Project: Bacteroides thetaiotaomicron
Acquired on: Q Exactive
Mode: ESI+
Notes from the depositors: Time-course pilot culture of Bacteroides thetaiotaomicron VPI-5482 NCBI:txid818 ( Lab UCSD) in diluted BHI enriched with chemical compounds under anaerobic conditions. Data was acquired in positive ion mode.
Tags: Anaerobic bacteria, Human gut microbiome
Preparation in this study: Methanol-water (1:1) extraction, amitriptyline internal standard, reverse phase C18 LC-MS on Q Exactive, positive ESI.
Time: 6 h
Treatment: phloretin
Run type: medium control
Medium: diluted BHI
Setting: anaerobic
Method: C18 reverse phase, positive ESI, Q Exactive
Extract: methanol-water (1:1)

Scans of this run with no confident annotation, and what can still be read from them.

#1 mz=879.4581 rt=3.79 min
* 70.066|100 [C4H8N+]
* 127.087|51 [C6H11N2O+]
* 155.082|28 [C7H11N2O2+]
* 171.077|6 [C7H11N2O3+]
* 183.149|25 [C10H19N2O+]
* 187.108|37 [C8H15N2O3+]
* 244.129|5 [C10H18N3O4+]
* 268.130|7
* 357.177|10
* 454.230|13
Annotation: Ion formula probably C39H63N10O13+. Confidence 0.66.

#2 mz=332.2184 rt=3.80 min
* 60.045|6 [C2H6NO+]
* 70.065|3
* 86.097|60 [C5H12N+]
* 87.055|7 [C3H7N2O+]
* 128.107|4
* 132.102|10 [C6H14NO2+]
* 173.129|100 [C8H17N2O2+]
* 201.123|29 [C9H17N2O3+]
* 219.134|13 [C9H19N2O4+]
Annotation: Tentatively Ser-Ile-Leu, CCC(C)C(NC(=O)C(N)CO)C(=O)NC(CC(C)C)C(=O)O or a related isomer (C15H29N3O5, [M+H]+). Class: Carboxylic acids and derivatives. Confidence 0.51.
Chance of each structure for C15H29N3O5 [M+H]+: Ser-Ile-Ile, CCC(C)C(NC(=O)C(NC(=O)C(N)CO)C(C)CC)C(=O)O (16%) | Ser-Ile-Leu, CCC(C)C(NC(=O)C(N)CO)C(=O)NC(CC(C)C)C(=O)O (10%) | Ser-Leu-Leu, CC(C)CC(NC(=O)C(CC(C)C)NC(=O)C(N)CO)C(=O)O (4%) | Ser-Leu-Ile, CCC(C)C(NC(=O)C(CC(C)C)NC(=O)C(N)CO)C(=O)O (4%) | other (66%)

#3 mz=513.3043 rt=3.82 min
* 70.065|80 [C4H8N+]
* 72.081|51 [C4H10N+]
* 86.097|28 [C5H12N+]
* 155.082|11 [C7H11N2O2+]
* 158.093|22 [C6H12N3O2+]
* 173.092|15 [C7H13N2O3+]
* 186.088|17 [C7H12N3O3+]
* 226.119|10 [C10H16N3O3+]
* 229.155|100 [C11H21N2O3+]
* 285.156|23 [C12H21N4O4+]
Annotation: Ion formula probably C23H41N6O7+. Confidence 0.59.

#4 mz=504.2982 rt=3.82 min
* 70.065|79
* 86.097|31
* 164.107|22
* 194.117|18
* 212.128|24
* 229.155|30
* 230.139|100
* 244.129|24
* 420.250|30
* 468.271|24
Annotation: Low-mass fragments fit 164.107 C10H14NO+, 86.097 C5H12N+, 70.065 C4H8N+. Often a marker: 86.097 (leucine or isoleucine immonium), 70.065 (proline immonium); isomers are possible.

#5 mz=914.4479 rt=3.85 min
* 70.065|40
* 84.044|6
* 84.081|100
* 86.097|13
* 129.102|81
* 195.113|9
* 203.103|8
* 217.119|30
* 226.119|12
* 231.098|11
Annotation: Low-mass fragments fit 129.102 C6H13N2O+, 86.097 C5H12N+, 84.081 C5H10N+, 84.044 C4H6NO+, 70.065 C4H8N+. Often a marker: 84.081 (lysine or pipecolate immonium), 70.065 (proline immonium); isomers are possible.

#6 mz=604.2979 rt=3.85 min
* 70.065|100 [C4H8N+]
* 72.081|44 [C4H10N+]
* 116.071|27 [C5H10NO2+]
* 136.076|48 [C8H10NO+]
* 169.134|46 [C9H17N2O+]
* 197.129|25 [C10H17N2O2+]
* 227.103|35 [C10H15N2O4+]
* 233.129|31 [C13H17N2O2+]
* 261.124|26 [C14H17N2O3+]
* 326.171|16 [C15H24N3O5+]
Annotation: Likely beta-casochemotide-1, CC(C)C(NC(=O)C1CCCN1C(=O)C(N)Cc1ccc(O)cc1)C(=O)NC(CCC(=O)O)C(=O)N1CCCC1C(=O)O or a close isomer (C29H41N5O9, [M+H]+). Class: Polypeptides. Confidence 0.77.
Chance of each structure for C29H41N5O9 [M+H]+: beta-casochemotide-1, CC(C)C(NC(=O)C1CCCN1C(=O)C(N)Cc1ccc(O)cc1)C(=O)NC(CCC(=O)O)C(=O)N1CCCC1C(=O)O (77%) | other (23%)

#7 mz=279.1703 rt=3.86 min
* 86.097|100 [C5H12N+]
* 120.081|11 [C8H10N+]
* 166.086|12 [C9H12NO2+]
* 279.170|5 [C15H23N2O3+ (precursor)]
Annotation: Tentatively H-Leu-Phe-OH, CC(C)CC(N)C(=O)NC(Cc1ccccc1)C(=O)O or a related isomer (C15H22N2O3, [M+H]+). Class: Carboxylic acids and derivatives. Confidence 0.53.
Chance of each structure for C15H22N2O3 [M+H]+: H-Leu-Phe-OH, CC(C)CC(N)C(=O)NC(Cc1ccccc1)C(=O)O (53%) | H-Ile-Phe, CCC(C)C(N)C(=O)NC(Cc1ccccc1)C(=O)O (6%) | other (41%)

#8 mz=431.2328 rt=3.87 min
* 70.065|94 [C4H8N+]
* 72.081|3
* 86.097|20 [C5H12N+]
* 127.087|2
* 150.059|2
* 157.134|12 [C8H17N2O+]
* 185.129|3
* 229.155|8 [C11H21N2O3+]
* 247.111|100 [C10H19N2O3S+]
Annotation: Tentatively CSCCC(NC(=O)C1CCCN1C(=O)C(CC(C)C)NC(=O)C(C)N)C(=O)O or a related isomer (C19H34N4O5S, [M+H]+). Class: Polypeptides. Confidence 0.52.
Chance of each structure for C19H34N4O5S [M+H]+: CCC(C)C(NC(=O)C(C)N)C(=O)N1CCCC1C(=O)NC(CCSC)C(=O)O (26%) | CSCCC(NC(=O)C1CCCN1C(=O)C(CC(C)C)NC(=O)C(C)N)C(=O)O (16%) | other (58%)

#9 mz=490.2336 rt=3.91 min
* 70.065|36 [C4H8N+]
* 72.081|12 [C4H10N+]
* 86.060|80 [C4H8NO+]
* 86.097|16 [C5H12N+]
* 143.082|30 [C6H11N2O2+]
* 143.118|14 [C7H15N2O+]
* 150.058|7 [C5H12NO2S+]
* 171.077|44 [C7H11N2O3+]
* 207.080|11
* 320.128|100 [C12H22N3O5S+]
Annotation: Ion formula probably C20H36N5O7S+. Confidence 0.57.

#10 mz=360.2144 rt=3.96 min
* 69.070|4 [C5H9+]
* 70.065|23 [C4H8N+]
* 72.081|4
* 86.097|100 [C5H12N+]
* 132.102|13 [C6H14NO2+]
* 183.113|11 [C9H15N2O2+]
* 201.123|45 [C9H17N2O3+]
* 217.134|7 [C13H17N2O+]
* 229.119|27 [C10H17N2O4+]
* 247.129|16 [C10H19N2O5+]
Annotation: Tentatively Leu-Asp-Ile, CCC(C)C(NC(=O)C(CC(=O)O)NC(=O)C(N)CC(C)C)C(=O)O or a related isomer (C16H29N3O6, [M+H]+). Confidence 0.51.
Chance of each structure for C16H29N3O6 [M+H]+: Ile-Asp-Ile, CCC(C)C(N)C(=O)NC(CC(=O)O)C(=O)NC(C(=O)O)C(C)CC (13%) | Leu-Asp-Ile, CCC(C)C(NC(=O)C(CC(=O)O)NC(=O)C(N)CC(C)C)C(=O)O (8%) | Ile-Asp-Leu, CCC(C)C(N)C(=O)NC(CC(=O)O)C(=O)NC(CC(C)C)C(=O)O (6%) | Leu-Asp-Leu, CC(C)CC(N)C(=O)NC(CC(=O)O)C(=O)NC(CC(C)C)C(=O)O (6%) | other (67%)

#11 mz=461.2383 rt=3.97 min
* 70.066|74 [C4H8N+]
* 86.097|7 [C5H12N+]
* 110.071|44 [C5H8N3+]
* 157.097|22 [C7H13N2O2+]
* 178.134|7 [C10H16N3+]
* 183.149|5 [C10H19N2O+]
* 205.101|9 [C16H13+]
* 223.156|22 [C11H19N4O+]
* 229.155|100 [C11H21N2O3+]
* 251.151|25 [C12H19N4O2+]
Annotation: Ion formula probably C21H34N4NaO6+. This ion alone may not settle the call. Confidence 0.64.

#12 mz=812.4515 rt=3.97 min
* 70.065|100 [C4H8N+]
* 72.081|81 [C4H10N+]
* 158.092|33 [C6H12N3O2+]
* 183.149|83 [C10H19N2O+]
* 186.088|39 [C7H12N3O3+]
* 211.144|60 [C11H19N2O2+]
* 217.119|77 [C9H17N2O4+]
* 285.156|41 [C12H21N4O4+]
* 312.192|59
* 318.166|20
Annotation: Ion formula probably C36H62N9O12+. Confidence 0.74.

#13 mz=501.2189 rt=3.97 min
* 84.045|85 [C4H6NO+]
* 86.097|34 [C5H12N+]
* 102.055|100 [C4H8NO2+]
* 120.081|51 [C8H10N+]
* 130.050|44 [C5H8NO3+]
* 148.061|58 [C5H10NO4+]
* 197.129|72 [C10H17N2O2+]
* 225.124|22 [C11H17N2O3+]
* 241.082|40 [C10H13N2O5+]
* 259.093|51 [C10H15N2O6+]
Annotation: Ion C21H33N4O10+, likely [M+H]+ of C21H32N4O10; structure open. Confidence 0.88.
Chance of each structure for C21H32N4O10 [M+H]+: CC(C)CC(NC(=O)C1CCC(=O)N1)C(=O)NC(CCC(=O)O)C(=O)NC(CCC(=O)O)C(=O)O (in silico) (13%) | CCC(C)C(NC(=O)C1CCC(=O)N1)C(=O)NC(CCC(=O)O)C(=O)NC(CCC(=O)O)C(=O)O (in silico) (5%) | other (82%)

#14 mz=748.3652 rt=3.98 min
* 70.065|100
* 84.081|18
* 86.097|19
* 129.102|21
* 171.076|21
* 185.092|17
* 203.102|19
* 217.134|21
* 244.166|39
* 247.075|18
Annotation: Formula candidates: C37H54N3O13+ (score 0.12, explains 100%). Low-mass fragments fit 171.076 C7H11N2O3+, 129.102 C6H13N2O+, 86.097 C5H12N+, 84.081 C5H10N+, 70.065 C4H8N+. Often a marker: 86.097 (leucine or isoleucine immonium), 84.081 (lysine or pipecolate immonium), 70.065 (proline immonium); isomers are possible.

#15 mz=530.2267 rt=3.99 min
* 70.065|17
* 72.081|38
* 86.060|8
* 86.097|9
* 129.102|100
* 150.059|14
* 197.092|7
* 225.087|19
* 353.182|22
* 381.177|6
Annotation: Low-mass fragments fit 129.102 C6H13N2O+, 86.097 C5H12N+, 86.060 C4H8NO+, 72.081 C4H10N+, 70.065 C4H8N+. Often a marker: 70.065 (proline immonium); isomers are possible.

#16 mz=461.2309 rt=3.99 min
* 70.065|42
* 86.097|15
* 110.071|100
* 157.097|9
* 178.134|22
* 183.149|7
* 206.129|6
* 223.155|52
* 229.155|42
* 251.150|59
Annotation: Low-mass fragments fit 157.097 C7H13N2O2+, 110.071 C5H8N3+, 86.097 C5H12N+, 70.065 C4H8N+. Often a marker: 110.071 (histidine immonium), 70.065 (proline immonium); isomers are possible.

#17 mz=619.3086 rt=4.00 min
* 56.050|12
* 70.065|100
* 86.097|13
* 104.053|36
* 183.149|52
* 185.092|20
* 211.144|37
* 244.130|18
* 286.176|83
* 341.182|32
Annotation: Low-mass fragments fit 86.097 C5H12N+, 70.065 C4H8N+, 56.050 C3H6N+. Often a marker: 70.065 (proline immonium); isomers are possible.

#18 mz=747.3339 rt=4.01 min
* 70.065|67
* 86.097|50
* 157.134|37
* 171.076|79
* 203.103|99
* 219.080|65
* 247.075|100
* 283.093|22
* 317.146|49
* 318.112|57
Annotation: Low-mass fragments fit 171.076 C7H11N2O3+, 157.134 C8H17N2O+, 86.097 C5H12N+, 70.065 C4H8N+. Often a marker: 86.097 (leucine or isoleucine immonium), 70.065 (proline immonium); isomers are possible.

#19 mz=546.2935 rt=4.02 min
* 70.065|100 [C4H8N+]
* 72.081|8 [C4H10N+]
* 116.071|22 [C5H10NO2+]
* 136.076|14 [C8H10NO+]
* 143.118|12 [C7H15N2O+]
* 183.149|8 [C10H19N2O+]
* 233.129|80 [C13H17N2O2+]
* 261.124|51 [C14H17N2O3+]
* 279.134|6 [C14H19N2O4+]
* 376.187|17 [C19H26N3O5+]
Annotation: Tentatively CC(N)C(=O)NC(C(=O)N1CCCC1C(=O)NC(Cc1ccc(O)cc1)C(=O)N1CCCC1C(=O)O)C(C)C or a related isomer (C27H39N5O7, [M+H]+). Class: Polypeptides. Confidence 0.58.
Chance of each structure for C27H39N5O7 [M+H]+: CC(N)C(=O)NC(C(=O)N1CCCC1C(=O)NC(Cc1ccc(O)cc1)C(=O)N1CCCC1C(=O)O)C(C)C (58%) | other (42%)

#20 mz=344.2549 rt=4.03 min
* 70.065|6 [C4H8N+]
* 72.081|2
* 86.097|100 [C5H12N+]
* 132.102|10 [C6H14NO2+]
* 140.071|3
* 199.181|56 [C11H23N2O+]
* 227.176|17 [C12H23N2O2+]
* 231.171|3
Annotation: Tentatively Leu-Ile-Val, CCC(C)C(NC(=O)C(N)CC(C)C)C(=O)NC(C(=O)O)C(C)C or a related isomer (C17H33N3O4, [M+H]+). Confidence 0.52.
Chance of each structure for C17H33N3O4 [M+H]+: Ile-Ile-Val, CCC(C)C(N)C(=O)NC(C(=O)NC(C(=O)O)C(C)C)C(C)CC (18%) | Leu-Ile-Val, CCC(C)C(NC(=O)C(N)CC(C)C)C(=O)NC(C(=O)O)C(C)C (7%) | Ile-Leu-Val, CCC(C)C(N)C(=O)NC(CC(C)C)C(=O)NC(C(=O)O)C(C)C (7%) | Leu-Leu-Val, CC(C)CC(N)C(=O)NC(CC(C)C)C(=O)NC(C(=O)O)C(C)C (5%) | other (63%)

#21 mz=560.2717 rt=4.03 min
* 70.065|100 [C4H8N+]
* 86.097|5 [C5H12N+]
* 120.081|40 [C8H10N+]
* 141.102|43 [C7H13N2O+]
* 148.061|4 [C5H10NO4+]
* 169.097|38 [C8H13N2O2+]
* 217.134|8 [C13H17N2O+]
* 245.113|95 [C10H17N2O5+]
* 316.166|6 [C17H22N3O3+]
* 392.182|5 [C19H26N3O6+]
Annotation: Likely CC(N)C(=O)N1CCCC1C(=O)NC(Cc1ccccc1)C(=O)N1CCCC1C(=O)NC(CCC(=O)O)C(=O)O or a close isomer (C27H37N5O8, [M+H]+). Class: Polypeptides. Confidence 0.77.
Chance of each structure for C27H37N5O8 [M+H]+: CC(N)C(=O)N1CCCC1C(=O)NC(Cc1ccccc1)C(=O)N1CCCC1C(=O)NC(CCC(=O)O)C(=O)O (77%) | other (23%)

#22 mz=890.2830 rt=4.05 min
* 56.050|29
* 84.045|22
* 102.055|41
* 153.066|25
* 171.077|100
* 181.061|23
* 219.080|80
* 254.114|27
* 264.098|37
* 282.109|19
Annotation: Low-mass fragments fit 171.077 C7H11N2O3+, 153.066 C7H9N2O2+, 102.055 C4H8NO2+, 84.045 C4H6NO+, 56.050 C3H6N+. Often a marker: 84.045 (glutamate or glutamine fragment); isomers are possible.

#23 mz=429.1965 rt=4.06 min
* 70.065|46 [C4H8N+]
* 72.081|45 [C4H10N+]
* 84.045|16 [C4H6NO+]
* 86.097|100 [C5H12N+]
* 88.039|32 [C3H6NO2+]
* 90.055|16 [C3H8NO2+]
* 187.071|22 [C7H11N2O4+]
* 197.128|57 [C10H17N2O2+]
* 205.082|56 [C7H13N2O5+]
* 225.123|24 [C11H17N2O3+]
Annotation: Ion formula probably C18H29N4O8+. A better scan would help confirm this. Confidence 0.55.

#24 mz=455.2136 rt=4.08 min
* 70.065|90 [C4H8N+]
* 72.081|34 [C4H10N+]
* 84.045|47 [C4H6NO+]
* 102.055|86 [C4H8NO2+]
* 118.086|29 [C5H12NO2+]
* 181.097|58 [C9H13N2O2+]
* 183.113|88 [C9H15N2O2+]
* 209.092|42 [C10H13N2O3+]
* 229.118|100 [C10H17N2O4+]
* 338.135|18 [C15H20N3O6+]
Annotation: Ion C20H31N4O8+, likely [M+H]+ of C20H30N4O8; structure open. Class: Polypeptides. Confidence 0.87.
Chance of each structure for C20H32N4O9 [M+H-H2O]+: CC(C)C(NC(=O)C(CCC(=O)O)NC(=O)C1CCCN1C(=O)C(N)CCC(=O)O)C(=O)O (in silico) (10%) | other (90%)

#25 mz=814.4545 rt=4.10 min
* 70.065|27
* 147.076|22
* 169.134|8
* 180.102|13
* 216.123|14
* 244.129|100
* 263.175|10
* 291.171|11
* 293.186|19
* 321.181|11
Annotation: Low-mass fragments fit 169.134 C9H17N2O+, 147.076 C5H11N2O3+, 70.065 C4H8N+. Often a marker: 70.065 (proline immonium); isomers are possible.

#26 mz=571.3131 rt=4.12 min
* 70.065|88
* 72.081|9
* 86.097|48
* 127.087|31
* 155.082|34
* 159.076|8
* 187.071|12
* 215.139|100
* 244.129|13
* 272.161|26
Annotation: Formula candidates: C30H43N4O7+ (score 0.26, explains 100%). Low-mass fragments fit 159.076 C6H11N2O3+, 155.082 C7H11N2O2+, 127.087 C6H11N2O+, 86.097 C5H12N+, 72.081 C4H10N+, 70.065 C4H8N+. Often a marker: 86.097 (leucine or isoleucine immonium), 70.065 (proline immonium); isomers are possible.

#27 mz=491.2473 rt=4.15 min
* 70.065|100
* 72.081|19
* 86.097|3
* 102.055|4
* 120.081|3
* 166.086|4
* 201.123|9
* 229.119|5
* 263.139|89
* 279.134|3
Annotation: Low-mass fragments fit 72.081 C4H10N+, 70.065 C4H8N+. Often a marker: 70.065 (proline immonium); isomers are possible.

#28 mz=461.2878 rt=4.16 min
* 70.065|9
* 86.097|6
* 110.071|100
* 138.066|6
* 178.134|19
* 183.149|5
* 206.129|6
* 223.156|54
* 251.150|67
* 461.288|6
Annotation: Formula candidates: C23H37N6O4+ (score 0.26, explains 100%). Low-mass fragments fit 138.066 C6H8N3O+, 110.071 C5H8N3+, 86.097 C5H12N+, 70.065 C4H8N+. Often a marker: 110.071 (histidine immonium); isomers are possible.

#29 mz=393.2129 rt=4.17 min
* 70.065|10 [C4H8N+]
* 86.097|100 [C5H12N+]
* 120.081|19 [C8H10N+]
* 177.102|20 [C10H13N2O+]
* 189.123|14 [C8H17N2O3+]
* 205.097|7 [C11H13N2O2+]
* 211.108|6 [C10H15N2O3+]
* 228.135|15 [C10H18N3O3+]
* 246.077|6 [C13H12NO4+]
* 280.129|8 [C13H18N3O4+]
Annotation: Tentatively Leu-Asn-Phe, CC(C)CC(N)C(=O)NC(CC(N)=O)C(=O)NC(Cc1ccccc1)C(=O)O or a related isomer (C19H28N4O5, [M+H]+). Class: Polypeptides. Confidence 0.52.
Chance of each structure for C19H28N4O5 [M+H]+: Leu-Asn-Phe, CC(C)CC(N)C(=O)NC(CC(N)=O)C(=O)NC(Cc1ccccc1)C(=O)O (30%) | Ile-Asn-Phe, CCC(C)C(N)C(=O)NC(CC(N)=O)C(=O)NC(Cc1ccccc1)C(=O)O (10%) | other (60%)

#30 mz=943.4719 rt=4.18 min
* 70.066|64 [C4H8N+]
* 72.081|23 [C4H10N+]
* 86.097|14 [C5H12N+]
* 127.087|17 [C6H11N2O+]
* 155.082|67 [C7H11N2O2+]
* 186.124|27 [C8H16N3O2+]
* 256.129|14 [C11H18N3O4+]
* 284.124|100
* 369.214|13
* 397.208|16
Annotation: Ion formula probably C40H67N10O16+. Confidence 0.74.

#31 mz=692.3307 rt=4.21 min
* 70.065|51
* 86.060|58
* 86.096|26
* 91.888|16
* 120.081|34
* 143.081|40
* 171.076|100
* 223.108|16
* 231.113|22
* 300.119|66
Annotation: Low-mass fragments fit 171.076 C7H11N2O3+, 143.081 C6H11N2O2+, 120.081 C8H10N+, 86.096 C5H12N+, 86.060 C4H8NO+, 70.065 C4H8N+. Often a marker: 120.081 (phenylalanine immonium), 86.096 (leucine or isoleucine immonium), 70.065 (proline immonium); isomers are possible.

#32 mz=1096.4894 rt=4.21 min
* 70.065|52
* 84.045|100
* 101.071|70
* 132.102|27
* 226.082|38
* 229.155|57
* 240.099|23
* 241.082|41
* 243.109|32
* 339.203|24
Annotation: Low-mass fragments fit 132.102 C6H14NO2+, 101.071 C4H9N2O+, 84.045 C4H6NO+, 70.065 C4H8N+. Often a marker: 84.045 (glutamate or glutamine fragment), 70.065 (proline immonium); isomers are possible.

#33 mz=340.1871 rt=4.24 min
* 69.070|2
* 70.065|100 [C4H8N+]
* 84.045|16 [C4H6NO+]
* 86.097|84 [C5H12N+]
* 116.071|9 [C5H10NO2+]
* 132.102|64 [C6H14NO2+]
* 181.097|69 [C9H13N2O2+]
* 209.092|46 [C10H13N2O3+]
* 229.155|6 [C11H21N2O3+]
Annotation: Tentatively CCC(C)C(NC(=O)C1CCC(=O)N1)C(=O)N1CCCC1C(=O)O or a related isomer (C16H25N3O5, [M+H]+). Confidence 0.51.
Chance of each structure for C16H25N3O5 [M+H]+: CCC(C)C(NC(=O)C1CCC(=O)N1)C(=O)N1CCCC1C(=O)O (6%) | CC(C)CC(NC(=O)C1CCCN1C(=O)C1CCC(=O)N1)C(=O)O (in silico) (3%) | CCC(C)C(NC(=O)C1CCCN1C(=O)C1CCC(=O)N1)C(=O)O (in silico) (3%) | other (88%)

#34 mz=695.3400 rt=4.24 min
* 70.066|100 [C4H8N+]
* 86.097|14 [C5H12N+]
* 130.050|9 [C5H8NO3+]
* 147.076|16 [C5H11N2O3+]
* 165.102|21 [C9H13N2O+]
* 171.077|13 [C7H11N2O3+]
* 266.114|8 [C12H16N3O4+]
* 333.157|10
* 408.187|15
* 436.184|22 [C19H26N5O7+]
Annotation: Ion formula probably C30H47N8O11+. Confidence 0.72.
